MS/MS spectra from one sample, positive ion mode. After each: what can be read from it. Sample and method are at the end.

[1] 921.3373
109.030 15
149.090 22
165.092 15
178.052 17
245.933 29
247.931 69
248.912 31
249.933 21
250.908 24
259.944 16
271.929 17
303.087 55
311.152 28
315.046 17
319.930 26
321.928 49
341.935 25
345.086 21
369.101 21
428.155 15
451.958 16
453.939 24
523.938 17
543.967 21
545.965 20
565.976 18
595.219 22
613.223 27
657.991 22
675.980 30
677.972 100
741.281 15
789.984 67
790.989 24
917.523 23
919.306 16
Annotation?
Best ion formula, uncertain: C44H57O21+. This ion alone may not settle the call. Much of the strong signal is not assigned to this ion. It comes off at 3.5 min.

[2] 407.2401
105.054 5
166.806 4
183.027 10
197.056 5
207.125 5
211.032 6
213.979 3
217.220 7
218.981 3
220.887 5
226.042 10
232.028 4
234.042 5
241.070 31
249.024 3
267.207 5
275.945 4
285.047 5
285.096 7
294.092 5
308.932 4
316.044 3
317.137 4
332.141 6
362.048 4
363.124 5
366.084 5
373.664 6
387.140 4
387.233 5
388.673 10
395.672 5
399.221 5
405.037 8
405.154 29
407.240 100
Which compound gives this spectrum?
Mass differences fit HF to 387.233. Low-mass fragments fit 105.054 C4H9O3+. Formula: undetermined. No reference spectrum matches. It comes off at 5.2 min.

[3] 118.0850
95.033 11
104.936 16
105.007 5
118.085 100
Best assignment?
Best ion formula, uncertain: C5H12NO2+. A better scan would help confirm this. It comes off at 6.5 min.

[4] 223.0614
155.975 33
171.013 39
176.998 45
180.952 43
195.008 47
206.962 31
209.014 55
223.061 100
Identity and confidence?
Reads as siloxane background ion. A better scan would help confirm this. Confidence 0.93. It comes off at 8.0 min.

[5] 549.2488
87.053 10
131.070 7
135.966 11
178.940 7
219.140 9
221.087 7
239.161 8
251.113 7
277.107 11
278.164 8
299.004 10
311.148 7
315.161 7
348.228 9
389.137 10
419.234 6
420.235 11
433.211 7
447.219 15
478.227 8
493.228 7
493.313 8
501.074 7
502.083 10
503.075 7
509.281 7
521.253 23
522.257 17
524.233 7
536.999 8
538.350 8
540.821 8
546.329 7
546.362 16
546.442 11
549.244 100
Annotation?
Mass differences fit CO to 521.253. Low-mass fragments fit 87.053 C3H7N2O+. Formula: undetermined. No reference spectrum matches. It comes off at 9.2 min.

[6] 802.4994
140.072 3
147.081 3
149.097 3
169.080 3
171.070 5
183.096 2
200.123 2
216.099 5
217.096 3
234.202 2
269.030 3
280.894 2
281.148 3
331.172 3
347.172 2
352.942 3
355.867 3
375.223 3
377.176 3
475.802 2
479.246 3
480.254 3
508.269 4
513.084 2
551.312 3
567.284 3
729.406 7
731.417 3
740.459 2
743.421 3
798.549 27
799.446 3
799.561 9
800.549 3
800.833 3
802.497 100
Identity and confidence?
Mass differences fit C3H9N to 743.421. Low-mass fragments fit 140.072 C7H10NO2+. Formula: undetermined. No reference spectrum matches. It comes off at 10.4 min.

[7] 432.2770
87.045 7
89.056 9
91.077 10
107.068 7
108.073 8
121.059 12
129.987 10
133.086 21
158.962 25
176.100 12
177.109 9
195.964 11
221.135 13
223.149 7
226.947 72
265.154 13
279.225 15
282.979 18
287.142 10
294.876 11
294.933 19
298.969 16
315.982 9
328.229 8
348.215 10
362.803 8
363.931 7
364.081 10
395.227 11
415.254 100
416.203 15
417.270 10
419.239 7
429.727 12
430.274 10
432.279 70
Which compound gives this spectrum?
Best ion formula, uncertain: C18H42NO10+. The call may need more than this one scan. Much of the strong signal is not assigned to this ion. It comes off at 14.4 min.

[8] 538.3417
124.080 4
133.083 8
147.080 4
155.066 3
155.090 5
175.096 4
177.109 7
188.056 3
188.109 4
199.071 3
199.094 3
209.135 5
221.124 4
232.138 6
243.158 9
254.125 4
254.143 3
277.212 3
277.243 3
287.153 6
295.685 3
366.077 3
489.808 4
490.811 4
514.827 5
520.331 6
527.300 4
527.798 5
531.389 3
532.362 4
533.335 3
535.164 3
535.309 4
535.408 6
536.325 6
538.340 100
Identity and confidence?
Best ion formula, uncertain: C22H52NO13+. This ion alone may not settle the call. It comes off at 14.6 min.

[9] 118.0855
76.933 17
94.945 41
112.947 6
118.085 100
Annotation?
Best ion formula, uncertain: C5H12NO2+. It comes off at 14.7 min.

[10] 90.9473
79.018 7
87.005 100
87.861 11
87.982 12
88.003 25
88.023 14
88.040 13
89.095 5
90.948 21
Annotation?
Formula: undetermined. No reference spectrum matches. It comes off at 14.9 min.

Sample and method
Species: Citrus sinensis
Acquired on: maXis 4G
This injection: extract: ethanol (100%); material: leaf
Title: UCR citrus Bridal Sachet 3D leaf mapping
